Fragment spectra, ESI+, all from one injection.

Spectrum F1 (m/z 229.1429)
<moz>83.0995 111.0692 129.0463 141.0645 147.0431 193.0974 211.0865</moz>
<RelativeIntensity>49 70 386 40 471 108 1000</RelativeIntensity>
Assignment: Tentative composition C12H21O4+. This scan alone may not settle the call. Some main peaks are unassigned, so the spectrum may be mixed. tR 428 s.

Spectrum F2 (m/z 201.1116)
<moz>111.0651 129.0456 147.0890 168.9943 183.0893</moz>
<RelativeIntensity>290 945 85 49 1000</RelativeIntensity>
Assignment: Tentative composition C10H17O4+. This scan alone may not settle the call. Some main peaks are unassigned, so the spectrum may be mixed. tR 428 s.

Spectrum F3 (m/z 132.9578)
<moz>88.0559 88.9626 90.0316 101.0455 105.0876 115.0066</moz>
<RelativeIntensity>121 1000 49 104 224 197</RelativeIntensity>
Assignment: Likely inorganic or metal-containing ion. This scan alone may not settle the call. tR 428 s.

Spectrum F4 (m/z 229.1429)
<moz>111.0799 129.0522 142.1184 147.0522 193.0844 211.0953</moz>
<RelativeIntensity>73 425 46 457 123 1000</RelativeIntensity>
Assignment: Tentative composition C12H21O4+. This scan alone may not settle the call. Some main peaks are unassigned, so the spectrum may be mixed. tR 429 s.

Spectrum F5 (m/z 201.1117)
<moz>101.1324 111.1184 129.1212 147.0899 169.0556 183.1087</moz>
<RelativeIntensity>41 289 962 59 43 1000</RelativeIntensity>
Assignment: Tentative composition C10H17O4+. This scan alone may not settle the call. Some main peaks are unassigned, so the spectrum may be mixed. tR 429 s.

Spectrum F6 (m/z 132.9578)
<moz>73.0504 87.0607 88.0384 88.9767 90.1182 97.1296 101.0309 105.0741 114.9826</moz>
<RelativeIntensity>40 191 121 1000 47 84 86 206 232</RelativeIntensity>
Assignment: Likely inorganic or metal-containing ion. This scan alone may not settle the call. tR 429 s.

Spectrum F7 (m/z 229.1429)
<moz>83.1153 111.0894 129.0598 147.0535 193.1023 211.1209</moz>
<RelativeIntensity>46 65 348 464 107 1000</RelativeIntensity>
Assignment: Tentative composition C12H21O4+. This scan alone may not settle the call. Some main peaks are unassigned, so the spectrum may be mixed. tR 430 s.

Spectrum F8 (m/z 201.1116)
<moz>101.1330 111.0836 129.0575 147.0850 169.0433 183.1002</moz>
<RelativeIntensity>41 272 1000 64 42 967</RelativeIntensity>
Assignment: Tentative composition C10H17O4+. This scan alone may not settle the call. Some main peaks are unassigned, so the spectrum may be mixed. tR 430 s.

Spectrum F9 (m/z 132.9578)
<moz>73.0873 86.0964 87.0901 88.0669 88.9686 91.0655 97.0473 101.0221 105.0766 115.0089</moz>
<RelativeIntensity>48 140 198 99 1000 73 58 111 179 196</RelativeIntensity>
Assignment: Likely inorganic or metal-containing ion. This scan alone may not settle the call. tR 430 s.

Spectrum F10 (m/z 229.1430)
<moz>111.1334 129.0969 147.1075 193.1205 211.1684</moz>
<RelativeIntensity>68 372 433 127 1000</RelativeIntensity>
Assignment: Tentative composition C12H21O4+. This scan alone may not settle the call. Some main peaks are unassigned, so the spectrum may be mixed. tR 431 s.

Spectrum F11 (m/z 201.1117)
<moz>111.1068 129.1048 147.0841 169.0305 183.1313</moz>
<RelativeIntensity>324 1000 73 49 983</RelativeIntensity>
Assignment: Tentative composition C10H17O4+. This scan alone may not settle the call. Some main peaks are unassigned, so the spectrum may be mixed. tR 431 s.

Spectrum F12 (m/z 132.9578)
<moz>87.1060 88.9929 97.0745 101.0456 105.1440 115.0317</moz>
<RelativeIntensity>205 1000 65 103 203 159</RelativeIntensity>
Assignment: Likely inorganic or metal-containing ion. This scan alone may not settle the call. tR 431 s.

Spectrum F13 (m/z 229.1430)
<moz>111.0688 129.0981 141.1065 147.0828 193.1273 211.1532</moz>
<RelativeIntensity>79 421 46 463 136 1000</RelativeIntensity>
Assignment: Tentative composition C12H21O4+. This scan alone may not settle the call. Some main peaks are unassigned, so the spectrum may be mixed. tR 432 s.

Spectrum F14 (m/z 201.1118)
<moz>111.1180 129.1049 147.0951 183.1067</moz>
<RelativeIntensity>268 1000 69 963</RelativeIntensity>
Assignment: Tentative composition C10H17O4+. This scan alone may not settle the call. Some main peaks are unassigned, so the spectrum may be mixed. tR 433 s.

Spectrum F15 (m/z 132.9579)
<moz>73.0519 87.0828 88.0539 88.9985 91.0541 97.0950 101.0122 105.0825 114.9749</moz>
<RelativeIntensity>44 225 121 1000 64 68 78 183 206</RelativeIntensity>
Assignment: Likely inorganic or metal-containing ion. This scan alone may not settle the call. tR 433 s.

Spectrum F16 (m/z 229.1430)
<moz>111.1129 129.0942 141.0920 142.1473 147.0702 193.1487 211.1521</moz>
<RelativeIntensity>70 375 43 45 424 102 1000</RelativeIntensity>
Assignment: Composition C12H21O4+; not identified further. This scan alone may not settle the call. Some main peaks are unassigned, so the spectrum may be mixed. tR 433 s.

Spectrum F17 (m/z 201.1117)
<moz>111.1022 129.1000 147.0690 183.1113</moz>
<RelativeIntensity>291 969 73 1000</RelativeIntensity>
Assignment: Tentative composition C10H17O4+. This scan alone may not settle the call. Some main peaks are unassigned, so the spectrum may be mixed. tR 434 s.

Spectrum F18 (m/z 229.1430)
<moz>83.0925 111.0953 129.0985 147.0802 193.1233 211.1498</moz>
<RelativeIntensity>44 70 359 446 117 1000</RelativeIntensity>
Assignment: Tentative composition C12H21O4+. This scan alone may not settle the call. Some main peaks are unassigned, so the spectrum may be mixed. tR 435 s.

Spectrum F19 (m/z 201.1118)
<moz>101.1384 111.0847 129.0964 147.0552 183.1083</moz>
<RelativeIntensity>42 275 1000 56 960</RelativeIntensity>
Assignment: Tentative composition C10H17O4+. This scan alone may not settle the call. Some main peaks are unassigned, so the spectrum may be mixed. tR 435 s.

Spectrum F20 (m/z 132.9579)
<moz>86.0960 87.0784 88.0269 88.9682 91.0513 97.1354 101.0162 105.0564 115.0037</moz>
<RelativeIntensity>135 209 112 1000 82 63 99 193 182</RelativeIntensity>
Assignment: Likely inorganic or metal-containing ion. This scan alone may not settle the call. tR 435 s.

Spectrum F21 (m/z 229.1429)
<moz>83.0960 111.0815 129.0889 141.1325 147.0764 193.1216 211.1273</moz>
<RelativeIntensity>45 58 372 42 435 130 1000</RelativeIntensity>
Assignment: Tentative composition C12H21O4+. This scan alone may not settle the call. Some main peaks are unassigned, so the spectrum may be mixed. tR 436 s.

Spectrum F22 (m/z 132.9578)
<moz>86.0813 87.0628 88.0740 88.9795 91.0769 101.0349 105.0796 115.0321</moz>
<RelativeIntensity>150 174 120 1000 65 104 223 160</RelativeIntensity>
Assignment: Likely inorganic or metal-containing ion. tR 436 s.

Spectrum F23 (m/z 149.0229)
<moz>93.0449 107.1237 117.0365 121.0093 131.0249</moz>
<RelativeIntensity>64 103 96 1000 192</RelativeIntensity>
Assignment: Tentative composition C8H5O3+. This scan alone may not settle the call. Some main peaks are unassigned, so the spectrum may be mixed. tR 437 s.

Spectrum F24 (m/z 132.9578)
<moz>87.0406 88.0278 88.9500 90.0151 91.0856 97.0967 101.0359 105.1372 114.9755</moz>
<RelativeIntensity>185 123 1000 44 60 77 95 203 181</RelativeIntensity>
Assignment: Likely inorganic or metal-containing ion. This scan alone may not settle the call. tR 437 s.

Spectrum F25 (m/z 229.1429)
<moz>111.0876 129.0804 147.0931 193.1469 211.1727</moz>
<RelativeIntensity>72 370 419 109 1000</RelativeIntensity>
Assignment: Composition C12H21O4+; not identified further. This scan alone may not settle the call. Some main peaks are unassigned, so the spectrum may be mixed. tR 438 s.

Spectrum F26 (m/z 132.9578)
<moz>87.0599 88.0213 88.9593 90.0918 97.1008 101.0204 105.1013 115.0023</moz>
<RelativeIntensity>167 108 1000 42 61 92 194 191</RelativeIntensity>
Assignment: Likely inorganic or metal-containing ion. This scan alone may not settle the call. tR 439 s.

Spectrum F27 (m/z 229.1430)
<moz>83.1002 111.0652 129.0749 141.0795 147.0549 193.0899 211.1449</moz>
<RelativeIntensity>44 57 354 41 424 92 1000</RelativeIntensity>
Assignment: Composition C12H21O4+; not identified further. This scan alone may not settle the call. Some main peaks are unassigned, so the spectrum may be mixed. tR 439 s.

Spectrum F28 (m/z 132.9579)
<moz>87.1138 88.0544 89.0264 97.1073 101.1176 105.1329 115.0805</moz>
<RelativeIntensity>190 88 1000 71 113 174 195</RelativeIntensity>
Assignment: Likely inorganic or metal-containing ion. This scan alone may not settle the call. tR 440 s.

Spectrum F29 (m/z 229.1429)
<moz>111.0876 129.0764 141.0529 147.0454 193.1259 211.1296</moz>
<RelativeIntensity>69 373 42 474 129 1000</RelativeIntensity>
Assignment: Tentative composition C12H21O4+. This scan alone may not settle the call. tR 440 s.

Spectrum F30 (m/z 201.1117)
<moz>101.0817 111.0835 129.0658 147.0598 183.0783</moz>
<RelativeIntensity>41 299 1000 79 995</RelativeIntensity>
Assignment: Tentative composition C10H17O4+. This scan alone may not settle the call. Some main peaks are unassigned, so the spectrum may be mixed. tR 441 s.

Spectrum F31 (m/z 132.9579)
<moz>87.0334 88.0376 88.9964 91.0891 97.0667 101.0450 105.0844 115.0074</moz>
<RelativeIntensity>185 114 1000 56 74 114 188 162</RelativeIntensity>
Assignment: Likely inorganic or metal-containing ion. This scan alone may not settle the call. tR 441 s.

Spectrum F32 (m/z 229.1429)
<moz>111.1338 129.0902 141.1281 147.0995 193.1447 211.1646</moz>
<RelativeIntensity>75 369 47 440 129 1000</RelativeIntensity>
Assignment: Tentative composition C12H21O4+. This scan alone may not settle the call. Some main peaks are unassigned, so the spectrum may be mixed. tR 442 s.

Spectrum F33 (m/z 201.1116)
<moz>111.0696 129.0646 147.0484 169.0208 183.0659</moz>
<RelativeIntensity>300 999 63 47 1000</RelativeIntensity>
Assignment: Tentative composition C10H17O4+. This scan alone may not settle the call. Some main peaks are unassigned, so the spectrum may be mixed. tR 442 s.

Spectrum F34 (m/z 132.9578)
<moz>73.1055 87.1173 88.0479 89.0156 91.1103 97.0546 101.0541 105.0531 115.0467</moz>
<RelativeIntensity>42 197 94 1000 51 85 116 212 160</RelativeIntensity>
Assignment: Likely inorganic or metal-containing ion. This scan alone may not settle the call. tR 442 s.

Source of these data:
Source: Homo sapiens
Acquired on: LTQ Orbitrap Velos (Thermo Scientific)
Study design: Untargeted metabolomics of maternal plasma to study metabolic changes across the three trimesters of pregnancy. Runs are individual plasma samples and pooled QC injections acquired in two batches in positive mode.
Material: maternal plasma
Study: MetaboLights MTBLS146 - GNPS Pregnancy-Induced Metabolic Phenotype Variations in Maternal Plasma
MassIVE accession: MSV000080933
